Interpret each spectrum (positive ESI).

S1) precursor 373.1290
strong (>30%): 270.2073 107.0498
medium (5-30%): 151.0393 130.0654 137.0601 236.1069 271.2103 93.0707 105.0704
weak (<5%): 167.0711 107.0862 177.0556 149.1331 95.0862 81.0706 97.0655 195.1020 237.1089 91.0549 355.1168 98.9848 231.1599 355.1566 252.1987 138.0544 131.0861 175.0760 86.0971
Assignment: Ion C20H21O7+, likely [M+H]+ of C20H20O7; structure open. Some main peaks are unassigned, so the spectrum may be mixed. Retention time: 715 s.

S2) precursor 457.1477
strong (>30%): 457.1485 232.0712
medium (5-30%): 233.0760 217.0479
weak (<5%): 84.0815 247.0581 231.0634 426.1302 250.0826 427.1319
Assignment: Ion C22H26NaO9+, likely [M+Na]+ of C22H26O9; structure open. Retention time: 716 s.
Annotated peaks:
  m/z 217.0479 C10H10NaO4+
  m/z 232.0712 C11H13NaO4+•
  m/z 457.1485 precursor

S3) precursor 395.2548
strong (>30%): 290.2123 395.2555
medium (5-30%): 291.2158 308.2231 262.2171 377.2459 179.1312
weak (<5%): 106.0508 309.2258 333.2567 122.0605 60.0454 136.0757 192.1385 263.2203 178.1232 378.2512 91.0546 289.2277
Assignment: Ion C21H35N2O5+, likely [M+H]+ of C21H34N2O5; structure open. Likely class: Carboxylic acids and derivatives. Retention time: 716 s.
Annotated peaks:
  m/z 106.0508 C3H8NO3+
  m/z 262.2171 C17H28NO+
  m/z 290.2123 C18H28NO2+
  m/z 308.2231 C18H30NO3+ loss of C3H5NO2
  m/z 377.2459 C21H33N2O4+ loss of H2O
  m/z 395.2555 precursor

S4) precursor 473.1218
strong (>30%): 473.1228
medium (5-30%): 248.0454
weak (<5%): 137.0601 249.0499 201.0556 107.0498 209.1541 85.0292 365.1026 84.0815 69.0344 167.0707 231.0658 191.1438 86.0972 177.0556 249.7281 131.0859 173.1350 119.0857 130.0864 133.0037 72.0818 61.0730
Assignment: By mass alone: 131.0859 C10H11+, 119.0857 C9H11+, 107.0498 C7H7O+, 86.0972 C5H12N+, 85.0292 C4H5O2+, 84.0815 C5H10N+. Retention time: 716 s.

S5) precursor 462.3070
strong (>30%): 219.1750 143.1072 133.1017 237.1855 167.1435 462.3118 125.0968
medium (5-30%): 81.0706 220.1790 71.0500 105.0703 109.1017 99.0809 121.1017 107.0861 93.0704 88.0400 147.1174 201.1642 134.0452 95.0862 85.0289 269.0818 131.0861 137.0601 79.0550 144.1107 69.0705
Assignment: Tentative composition C23H44NO8+. The call may need more than this one scan. Retention time: 716 s.
Annotated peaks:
  m/z 69.0705 C5H9+
  m/z 71.0500 C4H7O+
  m/z 79.0550 C6H7+
  m/z 81.0706 C6H9+
  m/z 85.0289 C4H5O2+
  m/z 93.0704 C7H9+
  m/z 95.0862 C7H11+
  m/z 99.0809 C6H11O+
  m/z 105.0703 C8H9+
  m/z 107.0861 C8H11+
  m/z 109.1017 C8H13+
  m/z 121.1017 C9H13+
  m/z 125.0968 C8H13O+
  m/z 131.0861 C10H11+
  m/z 133.1017 C10H13+
  m/z 137.0601 C8H9O2+
  m/z 143.1072 C8H15O2+
  m/z 147.1174 C11H15+
  m/z 167.1435 C11H19O+
  m/z 201.1642 C15H21+
  m/z 219.1750 C15H23O+
  m/z 237.1855 C15H25O2+
  m/z 462.3118 precursor

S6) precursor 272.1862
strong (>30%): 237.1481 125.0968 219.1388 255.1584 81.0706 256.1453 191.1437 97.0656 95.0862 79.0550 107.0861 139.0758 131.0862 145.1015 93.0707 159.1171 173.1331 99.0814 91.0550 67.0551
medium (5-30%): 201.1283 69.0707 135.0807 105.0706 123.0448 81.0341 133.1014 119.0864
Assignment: Ion C14H26NO4+, likely [M+NH4]+ of C14H22O4; structure open. Retention time: 717 s.
Annotated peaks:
  m/z 67.0551 C5H7+
  m/z 69.0707 C5H9+
  m/z 79.0550 C6H7+
  m/z 81.0341 C5H5O+
  m/z 81.0706 C6H9+
  m/z 91.0550 C7H7+
  m/z 93.0707 C7H9+
  m/z 95.0862 C7H11+
  m/z 97.0656 C6H9O+
  m/z 99.0814 C6H11O+
  m/z 105.0706 C8H9+
  m/z 107.0861 C8H11+
  m/z 119.0864 C9H11+
  m/z 123.0448 C7H7O2+
  m/z 125.0968 C8H13O+
  m/z 131.0862 C10H11+
  m/z 133.1014 C10H13+
  m/z 135.0807 C9H11O+
  m/z 139.0758 C8H11O2+
  m/z 145.1015 C11H13+
  m/z 159.1171 C12H15+
  m/z 173.1331 C13H17+ loss of CH9NO4
  m/z 191.1437 C13H19O+ loss of CH7NO3
  m/z 201.1283 C14H17O+ loss of H9NO3
  m/z 219.1388 C14H19O2+ loss of 2 H2O + NH3

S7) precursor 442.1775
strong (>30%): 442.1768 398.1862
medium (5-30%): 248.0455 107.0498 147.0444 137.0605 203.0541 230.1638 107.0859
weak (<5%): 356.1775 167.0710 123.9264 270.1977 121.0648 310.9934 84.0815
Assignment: Tentative composition C26H24N3O4+. This scan alone may not settle the call. Retention time: 717 s.

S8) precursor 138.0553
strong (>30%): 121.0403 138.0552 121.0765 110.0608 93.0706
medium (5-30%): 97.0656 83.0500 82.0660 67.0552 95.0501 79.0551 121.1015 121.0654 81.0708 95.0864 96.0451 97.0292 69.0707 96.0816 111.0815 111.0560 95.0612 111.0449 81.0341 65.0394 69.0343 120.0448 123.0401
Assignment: Neutral losses: CO to 110.0608, C2H2O to 96.0451, HNCO to 95.0501. By mass alone: 111.0449 C6H7O2+, 110.0608 C6H8NO+, 97.0292 C5H5O2+, 96.0451 C5H6NO+, 95.0501 C6H7O+, 83.0500 C5H7O+, 82.0660 C5H8N+, 81.0341 C5H5O+, 79.0551 C6H7+, 69.0343 C4H5O+, 65.0394 C5H5+. Retention time: 717 s.

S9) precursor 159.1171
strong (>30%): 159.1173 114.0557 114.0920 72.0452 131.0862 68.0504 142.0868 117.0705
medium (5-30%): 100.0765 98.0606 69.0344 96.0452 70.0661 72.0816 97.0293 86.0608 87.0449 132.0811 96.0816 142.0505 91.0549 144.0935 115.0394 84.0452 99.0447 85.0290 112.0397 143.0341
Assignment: Neutral losses: C2H4 to 131.0862, C3H6 to 117.0705, C5H8 to 91.0549. By mass alone: 131.0862 C10H11+, 117.0705 C9H9+, 91.0549 C7H7+. Possible markers: 91.0549 (benzyl or tropylium). Retention time: 717 s.

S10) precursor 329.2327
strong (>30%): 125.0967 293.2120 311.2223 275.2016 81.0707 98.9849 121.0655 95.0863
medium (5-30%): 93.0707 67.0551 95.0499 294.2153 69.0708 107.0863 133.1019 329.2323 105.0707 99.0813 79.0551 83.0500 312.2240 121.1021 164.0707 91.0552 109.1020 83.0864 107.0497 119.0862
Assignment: A weak lead: FA 18:2;O3, C18H32O5, [M+H]+. Retention time: 718 s.
Annotated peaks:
  m/z 67.0551 C5H7+
  m/z 69.0708 C5H9+
  m/z 79.0551 C6H7+
  m/z 81.0707 C6H9+
  m/z 83.0500 C5H7O+
  m/z 83.0864 C6H11+
  m/z 91.0552 C7H7+
  m/z 93.0707 C7H9+
  m/z 95.0499 C6H7O+
  m/z 95.0863 C7H11+
  m/z 99.0813 C6H11O+
  m/z 105.0707 C8H9+
  m/z 107.0497 C7H7O+
  m/z 107.0863 C8H11+
  m/z 109.1020 C8H13+
  m/z 119.0862 C9H11+
  m/z 121.0655 C8H9O+
  m/z 121.1021 C9H13+
  m/z 125.0967 C8H13O+
  m/z 133.1019 C10H13+
  m/z 275.2016 C18H27O2+ loss of 3 H2O
  m/z 293.2120 C18H29O3+ loss of 2 H2O
  m/z 329.2323 precursor

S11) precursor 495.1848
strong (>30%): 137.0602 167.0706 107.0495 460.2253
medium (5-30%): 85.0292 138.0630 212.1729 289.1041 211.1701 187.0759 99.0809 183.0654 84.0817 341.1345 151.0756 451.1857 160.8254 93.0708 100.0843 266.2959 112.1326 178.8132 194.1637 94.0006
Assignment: By mass alone: 107.0495 C7H7O+, 99.0809 C6H11O+, 93.0708 C7H9+, 85.0292 C4H5O2+, 84.0817 C5H10N+. Retention time: 718 s.

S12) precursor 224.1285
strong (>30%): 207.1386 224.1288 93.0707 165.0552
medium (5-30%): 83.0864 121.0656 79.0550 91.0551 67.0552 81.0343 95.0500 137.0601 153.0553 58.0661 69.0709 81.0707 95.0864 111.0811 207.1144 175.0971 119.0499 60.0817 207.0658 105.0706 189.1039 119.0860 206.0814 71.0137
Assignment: Tentative composition C12H18NO3+. Retention time: 719 s.
Annotated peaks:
  m/z 58.0661 C3H8N+
  m/z 60.0817 C3H10N+
  m/z 67.0552 C5H7+
  m/z 69.0709 C5H9+
  m/z 71.0137 C3H3O2+
  m/z 79.0550 C6H7+
  m/z 81.0343 C5H5O+
  m/z 81.0707 C6H9+
  m/z 83.0864 C6H11+
  m/z 91.0551 C7H7+
  m/z 93.0707 C7H9+
  m/z 95.0500 C6H7O+
  m/z 95.0864 C7H11+
  m/z 105.0706 C8H9+
  m/z 111.0811 C7H11O+
  m/z 119.0499 C8H7O+
  m/z 119.0860 C9H11+
  m/z 121.0656 C8H9O+
  m/z 137.0601 C8H9O2+ loss of C4H9NO
  m/z 153.0553 C8H9O3+ loss of C4H9N
  m/z 165.0552 C9H9O3+ loss of C3H9N
  m/z 224.1288 precursor

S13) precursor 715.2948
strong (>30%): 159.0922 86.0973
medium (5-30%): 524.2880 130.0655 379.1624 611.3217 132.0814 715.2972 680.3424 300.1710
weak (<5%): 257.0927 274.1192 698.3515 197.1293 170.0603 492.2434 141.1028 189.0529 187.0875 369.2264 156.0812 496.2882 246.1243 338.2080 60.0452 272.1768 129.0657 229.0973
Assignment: By mass alone: 159.0922 C10H11N2+, 132.0814 C9H10N+, 130.0655 C9H8N+, 86.0973 C5H12N+. Possible markers: 159.0922 (tryptophan immonium), 130.0655 (indole methylene), 86.0973 (leucine or isoleucine immonium). Retention time: 719 s.

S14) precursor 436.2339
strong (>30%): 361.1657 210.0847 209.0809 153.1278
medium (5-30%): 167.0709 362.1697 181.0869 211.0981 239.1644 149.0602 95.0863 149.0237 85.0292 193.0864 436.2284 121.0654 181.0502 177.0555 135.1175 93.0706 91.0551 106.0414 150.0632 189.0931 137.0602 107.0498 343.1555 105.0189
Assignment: Tentative composition C23H34NO7+. Retention time: 719 s.
Annotated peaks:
  m/z 85.0292 C4H5O2+
  m/z 91.0551 C7H7+
  m/z 93.0706 C7H9+
  m/z 95.0863 C7H11+
  m/z 105.0189 C3H5O4+
  m/z 106.0414 C7H6O+•
  m/z 107.0498 C7H7O+
  m/z 121.0654 C8H9O+
  m/z 135.1175 C10H15+
  m/z 137.0602 C8H9O2+
  m/z 149.0237 C8H5O3+
  m/z 149.0602 C9H9O2+
  m/z 153.1278 C10H17O+
  m/z 167.0709 C9H11O3+
  m/z 177.0555 C10H9O3+
  m/z 181.0502 C9H9O4+
  m/z 181.0869 C10H13O3+
  m/z 193.0864 C11H13O3+
  m/z 211.0981 C11H15O4+
  m/z 343.1555 C20H23O5+ loss of C3H11NO2
  m/z 361.1657 C20H25O6+ loss of C3H9NO

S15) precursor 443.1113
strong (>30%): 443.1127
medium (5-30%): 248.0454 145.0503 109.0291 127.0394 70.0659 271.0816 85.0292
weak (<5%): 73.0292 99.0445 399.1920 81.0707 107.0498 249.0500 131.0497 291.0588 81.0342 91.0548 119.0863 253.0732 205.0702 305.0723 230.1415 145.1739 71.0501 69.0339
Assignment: By mass alone: 145.0503 C6H9O4+, 127.0394 C6H7O3+, 119.0863 C9H11+, 109.0291 C6H5O2+, 107.0498 C7H7O+, 99.0445 C5H7O2+, 91.0548 C7H7+, 85.0292 C4H5O2+, 81.0707 C6H9+, 81.0342 C5H5O+, 73.0292 C3H5O2+, 70.0659 C4H8N+. Possible markers: 70.0659 (proline immonium). Retention time: 720 s.

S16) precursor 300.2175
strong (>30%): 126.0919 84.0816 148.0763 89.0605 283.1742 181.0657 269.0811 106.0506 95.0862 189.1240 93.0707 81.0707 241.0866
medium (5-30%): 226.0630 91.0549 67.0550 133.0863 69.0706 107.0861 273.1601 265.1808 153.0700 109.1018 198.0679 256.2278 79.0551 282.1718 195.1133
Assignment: Tentative composition C16H30NO4+. Retention time: 720 s.
Annotated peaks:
  m/z 67.0550 C5H7+
  m/z 69.0706 C5H9+
  m/z 79.0551 C6H7+
  m/z 81.0707 C6H9+
  m/z 91.0549 C7H7+
  m/z 93.0707 C7H9+
  m/z 95.0862 C7H11+
  m/z 107.0861 C8H11+
  m/z 109.1018 C8H13+
  m/z 153.0700 C12H9+
  m/z 256.2278 C15H30NO2+ loss of CO2
  m/z 265.1808 C16H25O3+ loss of H2O + NH3

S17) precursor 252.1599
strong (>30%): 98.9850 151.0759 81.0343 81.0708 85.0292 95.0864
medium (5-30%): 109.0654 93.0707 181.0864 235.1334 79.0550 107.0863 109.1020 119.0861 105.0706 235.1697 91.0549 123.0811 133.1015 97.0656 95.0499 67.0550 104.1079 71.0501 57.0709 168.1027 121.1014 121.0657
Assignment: Ion formula C14H22NO3+; adduct and structure open. Retention time: 721 s.
Annotated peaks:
  m/z 57.0709 C4H9+
  m/z 67.0550 C5H7+
  m/z 71.0501 C4H7O+
  m/z 79.0550 C6H7+
  m/z 81.0343 C5H5O+
  m/z 81.0708 C6H9+
  m/z 85.0292 C4H5O2+
  m/z 91.0549 C7H7+
  m/z 93.0707 C7H9+
  m/z 95.0499 C6H7O+
  m/z 95.0864 C7H11+
  m/z 97.0656 C6H9O+
  m/z 104.1079 C5H14NO+
  m/z 105.0706 C8H9+
  m/z 107.0863 C8H11+
  m/z 109.0654 C7H9O+
  m/z 109.1020 C8H13+
  m/z 119.0861 C9H11+
  m/z 121.0657 C8H9O+
  m/z 121.1014 C9H13+
  m/z 123.0811 C8H11O+
  m/z 133.1015 C10H13+
  m/z 151.0759 C9H11O2+
  m/z 168.1027 C9H14NO2+ loss of C5H8O
  m/z 181.0864 C10H13O3+ loss of C4H9N
  m/z 235.1334 C14H19O3+ loss of NH3

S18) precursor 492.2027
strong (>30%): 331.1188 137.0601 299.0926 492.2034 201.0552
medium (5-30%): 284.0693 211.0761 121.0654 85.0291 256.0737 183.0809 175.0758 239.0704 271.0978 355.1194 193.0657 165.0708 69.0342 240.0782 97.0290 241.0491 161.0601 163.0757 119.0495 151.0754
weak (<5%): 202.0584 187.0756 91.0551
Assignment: Tentative composition C28H30NO7+. Retention time: 722 s.
Annotated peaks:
  m/z 69.0342 C4H5O+
  m/z 85.0291 C4H5O2+
  m/z 91.0551 C7H7+
  m/z 97.0290 C5H5O2+
  m/z 119.0495 C8H7O+
  m/z 121.0654 C8H9O+
  m/z 137.0601 C8H9O2+
  m/z 151.0754 C9H11O2+
  m/z 161.0601 C10H9O2+
  m/z 163.0757 C10H11O2+
  m/z 165.0708 C13H9+
  m/z 175.0758 C11H11O2+
  m/z 183.0809 C13H11O+
  m/z 187.0756 C12H11O2+
  m/z 193.0657 C14H9O+
  m/z 201.0552 C12H9O3+
  m/z 211.0761 C14H11O2+
  m/z 256.0737 C15H12O4+•
  m/z 271.0978 C16H15O4+
  m/z 284.0693 C16H12O5+•
  m/z 299.0926 C17H15O5+
  m/z 331.1188 C18H19O6+
  m/z 355.1194 C20H19O6+
  m/z 492.2034 precursor

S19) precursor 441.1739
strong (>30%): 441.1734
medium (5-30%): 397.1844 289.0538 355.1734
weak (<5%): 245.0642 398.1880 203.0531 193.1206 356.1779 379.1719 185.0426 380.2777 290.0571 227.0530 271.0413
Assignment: Ion C19H30NaO10+, likely [M+Na]+ of C19H30O10; structure open. Retention time: 722 s.
Annotated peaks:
  m/z 193.1206 C10H18NaO2+
  m/z 203.0531 C6H12NaO6+
  m/z 245.0642 C8H14NaO7+
  m/z 289.0538 C9H14NaO9+
  m/z 397.1844 C18H30NaO8+ loss of CO2
  m/z 441.1734 precursor

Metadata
Organism or sample type: Cyrtopodium glutiniferum
Acquired on: Q Exactive Plus
Preparation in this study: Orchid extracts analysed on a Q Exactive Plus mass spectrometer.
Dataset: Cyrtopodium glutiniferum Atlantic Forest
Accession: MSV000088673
